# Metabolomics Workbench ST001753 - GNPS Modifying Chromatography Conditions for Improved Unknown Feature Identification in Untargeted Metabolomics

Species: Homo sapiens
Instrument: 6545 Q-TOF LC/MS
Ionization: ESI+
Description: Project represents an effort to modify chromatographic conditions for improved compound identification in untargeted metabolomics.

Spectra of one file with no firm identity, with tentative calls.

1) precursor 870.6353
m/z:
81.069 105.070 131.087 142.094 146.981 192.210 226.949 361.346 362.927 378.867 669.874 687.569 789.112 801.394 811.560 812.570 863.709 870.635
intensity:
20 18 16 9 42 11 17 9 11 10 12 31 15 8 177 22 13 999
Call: Tentative composition C50H90NNaO7P+. Estimated probability 0.66.
Peak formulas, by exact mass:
870.635 = precursor
812.570 = C47H82NaO7P+•
811.560 = C47H81NaO7P+ (loss of C3H9N)
361.346 = C25H45O+
146.981 = C2H5NaO4P+
105.070 = C8H9+
81.069 = C6H9+

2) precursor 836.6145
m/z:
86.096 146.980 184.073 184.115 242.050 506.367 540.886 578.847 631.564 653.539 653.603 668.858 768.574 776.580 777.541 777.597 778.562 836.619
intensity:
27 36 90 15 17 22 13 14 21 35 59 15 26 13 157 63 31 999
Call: Tentatively the lipid PC 40:5 (C48H86NO8P, [M+H]+). Estimated probability 0.58.
Peak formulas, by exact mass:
836.619 = precursor
777.597 = C46H84NO6P+•
777.541 = C45H78O8P+ (loss of C3H9N)
653.603 = C41H81O5+
631.564 = C41H75O4+
184.073 = C5H15NO4P+
86.096 = C5H12N+

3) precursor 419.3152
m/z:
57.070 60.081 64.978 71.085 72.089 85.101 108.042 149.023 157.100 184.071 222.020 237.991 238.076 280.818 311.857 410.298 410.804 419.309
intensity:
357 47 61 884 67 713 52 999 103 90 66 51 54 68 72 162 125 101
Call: Tentative composition C26H43O4+. The call may need more than this one scan. Estimated probability 0.69.
Peak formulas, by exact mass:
149.023 = C8H5O3+
85.101 = C6H13+
71.085 = C5H11+
57.070 = C4H9+

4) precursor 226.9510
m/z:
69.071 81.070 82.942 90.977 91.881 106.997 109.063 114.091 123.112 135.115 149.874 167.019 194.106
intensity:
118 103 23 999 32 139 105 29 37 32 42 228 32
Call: Unknown.

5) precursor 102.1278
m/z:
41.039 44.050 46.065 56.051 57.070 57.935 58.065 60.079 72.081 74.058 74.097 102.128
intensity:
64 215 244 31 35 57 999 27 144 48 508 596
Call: [M+H]+ of C6H15N, probably Triethylamine, CCN(CC)CC. Likely class: Organonitrogen compounds. Estimated probability 0.80.
Candidates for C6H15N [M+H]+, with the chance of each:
Triethylamine, CCN(CC)CC: 80%
something else: 20%
Peak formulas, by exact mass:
102.128 = precursor
74.097 = C4H12N+ (loss of C2H4)
72.081 = C4H10N+ (loss of C2H6)
58.065 = C3H8N+ (loss of C3H8)
46.065 = C2H8N+ (loss of C4H8)
44.050 = C2H6N+ (loss of C4H10)
41.039 = C3H5+ (loss of C3H11N)

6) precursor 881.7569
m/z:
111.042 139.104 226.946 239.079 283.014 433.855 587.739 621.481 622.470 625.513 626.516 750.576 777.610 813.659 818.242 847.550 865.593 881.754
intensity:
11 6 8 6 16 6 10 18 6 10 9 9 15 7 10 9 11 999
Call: Tentative composition C57H101O6+.

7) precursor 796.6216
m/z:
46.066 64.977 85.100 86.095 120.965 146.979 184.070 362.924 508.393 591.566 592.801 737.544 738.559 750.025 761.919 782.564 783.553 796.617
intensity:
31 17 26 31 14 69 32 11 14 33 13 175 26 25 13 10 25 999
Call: Tentative composition C44H88NNaO7P+. Likely class: Glycerophospholipids. Estimated probability 0.76.
Peak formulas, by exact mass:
796.617 = precursor
737.544 = C41H79NaO7P+ (loss of C3H9N)
591.566 = C37H76NaO3+
86.095 = C5H12N+
85.100 = C6H13+
46.066 = C2H8N+

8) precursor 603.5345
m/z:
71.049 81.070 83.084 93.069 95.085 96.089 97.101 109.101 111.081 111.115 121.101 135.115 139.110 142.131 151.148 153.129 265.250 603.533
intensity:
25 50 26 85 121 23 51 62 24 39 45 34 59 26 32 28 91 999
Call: Tentative composition C39H71O4+. Estimated probability 0.82.
Peak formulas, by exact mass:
603.533 = precursor
265.250 = C18H33O+
151.148 = C11H19+
121.101 = C9H13+
111.081 = C7H11O+
109.101 = C8H13+
97.101 = C7H13+
95.085 = C7H11+
93.069 = C7H9+
81.070 = C6H9+
71.049 = C4H7O+

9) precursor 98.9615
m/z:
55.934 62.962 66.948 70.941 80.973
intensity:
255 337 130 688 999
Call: Likely inorganic or metal-containing ion. Estimated probability 0.80.

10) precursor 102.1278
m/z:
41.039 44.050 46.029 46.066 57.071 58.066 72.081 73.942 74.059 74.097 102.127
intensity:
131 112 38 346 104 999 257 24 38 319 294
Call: [M+H]+ of C6H15N, probably Triethylamine, CCN(CC)CC. Likely class: Organonitrogen compounds. Estimated probability 0.80.
Candidates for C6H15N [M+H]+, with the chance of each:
Triethylamine, CCN(CC)CC: 80%
something else: 20%
Peak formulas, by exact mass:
102.127 = precursor
74.097 = C4H12N+ (loss of C2H4)
72.081 = C4H10N+ (loss of C2H6)
58.066 = C3H8N+ (loss of C3H8)
46.066 = C2H8N+ (loss of C4H8)
44.050 = C2H6N+ (loss of C4H10)
41.039 = C3H5+ (loss of C3H11N)

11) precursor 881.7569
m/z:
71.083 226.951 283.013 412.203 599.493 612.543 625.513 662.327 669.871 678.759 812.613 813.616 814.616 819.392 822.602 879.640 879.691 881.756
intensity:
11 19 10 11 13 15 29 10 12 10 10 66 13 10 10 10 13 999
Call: Tentative composition C57H101O6+.

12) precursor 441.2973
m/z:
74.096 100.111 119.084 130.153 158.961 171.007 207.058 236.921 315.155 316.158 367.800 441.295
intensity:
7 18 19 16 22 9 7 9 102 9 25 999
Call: Tentatively Diisononyl phthalate, CC(C)CCCCCCOC(=O)c1ccccc1C(=O)OCCCCCCC(C)C or a related isomer (C26H42O4, [M+Na]+). Likely class: Benzene and substituted derivatives. Estimated probability 0.52.
Candidates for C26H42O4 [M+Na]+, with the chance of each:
Diisononyl phthalate, CC(C)CCCCCCOC(=O)c1ccccc1C(=O)OCCCCCCC(C)C: 52%
bis(2-ethylheptyl) benzene-1,2-dicarboxylate, CCCCCC(CC)COC(=O)c1ccccc1C(=O)OCC(CC)CCCCC: 8%
Bis(3,5,5-trimethylhexyl) phthalate, CC(CCOC(=O)c1ccccc1C(=O)OCCC(C)CC(C)(C)C)CC(C)(C)C: 5%
bis(2,5-dimethylheptyl) benzene-1,2-dicarboxylate, CCC(C)CCC(C)COC(=O)c1ccccc1C(=O)OCC(C)CCC(C)CC: 3%
something else: 32%
Peak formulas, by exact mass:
441.295 = precursor
315.155 = C17H24NaO4+
119.084 = C9H11+

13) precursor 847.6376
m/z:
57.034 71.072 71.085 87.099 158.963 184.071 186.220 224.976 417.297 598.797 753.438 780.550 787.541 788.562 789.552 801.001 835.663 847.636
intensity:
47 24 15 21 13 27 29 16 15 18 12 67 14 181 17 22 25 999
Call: Losses from the precursor: C3H9N to 788.562. Fragments with one fitting formula: 71.085 C5H11+, 57.034 C3H5O+.

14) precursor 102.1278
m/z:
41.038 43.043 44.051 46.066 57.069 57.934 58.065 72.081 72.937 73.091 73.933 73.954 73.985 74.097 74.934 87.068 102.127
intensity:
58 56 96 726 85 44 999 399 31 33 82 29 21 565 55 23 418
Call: [M+H]+ of C6H15N, probably Triethylamine, CCN(CC)CC. Likely class: Organonitrogen compounds. Estimated probability 0.80.
Candidates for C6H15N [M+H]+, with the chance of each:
Triethylamine, CCN(CC)CC: 80%
something else: 20%
Peak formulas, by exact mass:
102.127 = precursor
74.097 = C4H12N+ (loss of C2H4)
72.081 = C4H10N+ (loss of C2H6)
58.065 = C3H8N+ (loss of C3H8)
57.069 = C4H9+ (loss of C2H7N)
46.066 = C2H8N+ (loss of C4H8)
41.038 = C3H5+ (loss of C3H11N)

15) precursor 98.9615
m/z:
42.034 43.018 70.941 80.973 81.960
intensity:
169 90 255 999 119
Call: Likely inorganic or metal-containing ion. Estimated probability 0.80.

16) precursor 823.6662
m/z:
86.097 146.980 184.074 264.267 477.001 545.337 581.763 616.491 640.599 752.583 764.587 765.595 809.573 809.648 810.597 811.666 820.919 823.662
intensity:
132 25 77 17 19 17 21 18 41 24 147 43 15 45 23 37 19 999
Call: Likely formula C46H93N2O6P ([M+Na]+, ion C46H93N2NaO6P+). Likely class: Sphingolipids. Estimated probability 0.75.
Peak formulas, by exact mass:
823.662 = precursor
809.648 = C45H91N2NaO6P+ (loss of CH2)
764.587 = C43H84NNaO6P+ (loss of C3H9N)
86.097 = C5H12N+

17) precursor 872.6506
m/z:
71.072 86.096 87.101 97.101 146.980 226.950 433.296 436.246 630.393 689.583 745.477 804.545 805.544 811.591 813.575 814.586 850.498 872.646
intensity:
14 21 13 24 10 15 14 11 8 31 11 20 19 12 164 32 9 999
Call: Likely the lipid PC O-42:5 (C50H92NO7P, [M+Na]+). Estimated probability 0.75.
Peak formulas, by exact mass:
872.646 = precursor
814.586 = C47H84NaO7P+•
813.575 = C47H83NaO7P+ (loss of C3H9N)
811.591 = C48H85NaO6P+ (loss of C2H7NO)
146.980 = C2H5NaO4P+
97.101 = C7H13+
86.096 = C5H12N+

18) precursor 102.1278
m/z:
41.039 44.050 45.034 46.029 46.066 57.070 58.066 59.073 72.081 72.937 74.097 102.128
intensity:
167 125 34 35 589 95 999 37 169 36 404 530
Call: [M+H]+ of C6H15N, probably Triethylamine, CCN(CC)CC. Likely class: Organonitrogen compounds. Estimated probability 0.80.
Candidates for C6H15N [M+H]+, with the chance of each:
Triethylamine, CCN(CC)CC: 80%
something else: 20%
Peak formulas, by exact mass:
102.128 = precursor
74.097 = C4H12N+ (loss of C2H4)
72.081 = C4H10N+ (loss of C2H6)
58.066 = C3H8N+ (loss of C3H8)
57.070 = C4H9+ (loss of C2H7N)
46.066 = C2H8N+ (loss of C4H8)
44.050 = C2H6N+ (loss of C4H10)
41.039 = C3H5+ (loss of C3H11N)

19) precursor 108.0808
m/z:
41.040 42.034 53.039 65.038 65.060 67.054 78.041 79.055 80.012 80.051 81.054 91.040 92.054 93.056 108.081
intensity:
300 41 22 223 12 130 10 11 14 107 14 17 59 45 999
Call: Tentative composition C7H10N+. The call may need more than this one scan.

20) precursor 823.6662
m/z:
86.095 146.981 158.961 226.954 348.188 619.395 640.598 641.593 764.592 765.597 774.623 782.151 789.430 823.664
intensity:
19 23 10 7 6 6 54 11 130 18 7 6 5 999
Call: Likely formula C46H93N2O6P ([M+Na]+, ion C46H93N2NaO6P+). Likely class: Sphingolipids. Estimated probability 0.87.
Peak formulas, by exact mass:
823.664 = precursor
764.592 = C43H84NNaO6P+ (loss of C3H9N)
641.593 = C40H78N2NaO2+

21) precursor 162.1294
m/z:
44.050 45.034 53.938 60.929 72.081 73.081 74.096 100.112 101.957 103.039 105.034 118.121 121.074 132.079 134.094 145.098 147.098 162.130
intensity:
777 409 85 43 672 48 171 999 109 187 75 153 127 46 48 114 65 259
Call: Fragments with one fitting formula: 74.096 C4H12N+, 72.081 C4H10N+, 44.050 C2H6N+.

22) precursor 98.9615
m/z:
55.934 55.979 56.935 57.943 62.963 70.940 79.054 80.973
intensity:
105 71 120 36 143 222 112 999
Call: Likely inorganic or metal-containing ion. Estimated probability 0.80.

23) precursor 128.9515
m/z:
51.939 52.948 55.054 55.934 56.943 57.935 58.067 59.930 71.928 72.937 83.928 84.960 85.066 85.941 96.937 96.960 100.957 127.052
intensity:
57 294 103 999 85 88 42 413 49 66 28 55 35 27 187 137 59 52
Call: Likely inorganic or metal-containing ion. Estimated probability 0.80.

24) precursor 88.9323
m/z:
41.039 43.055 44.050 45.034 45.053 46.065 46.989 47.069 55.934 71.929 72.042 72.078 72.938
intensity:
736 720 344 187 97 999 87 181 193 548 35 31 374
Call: Probably not a sample metabolite as such: iron adduct ion, FeHO2+. Estimated probability 0.97.

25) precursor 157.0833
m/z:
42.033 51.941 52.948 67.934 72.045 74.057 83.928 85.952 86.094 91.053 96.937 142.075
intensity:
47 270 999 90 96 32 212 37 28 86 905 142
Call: Likely inorganic or metal-containing ion. Estimated probability 0.80.
